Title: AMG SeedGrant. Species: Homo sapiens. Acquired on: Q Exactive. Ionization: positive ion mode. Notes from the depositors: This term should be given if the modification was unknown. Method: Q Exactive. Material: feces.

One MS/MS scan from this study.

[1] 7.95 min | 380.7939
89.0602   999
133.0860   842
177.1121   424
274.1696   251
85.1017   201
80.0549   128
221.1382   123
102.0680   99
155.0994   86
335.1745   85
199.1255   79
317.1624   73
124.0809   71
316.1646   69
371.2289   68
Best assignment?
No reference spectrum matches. No formula scored well. Fragments with one fitting formula: 133.0860 C6H13O3+, 89.0602 C4H9O2+, 85.1017 C6H13+.
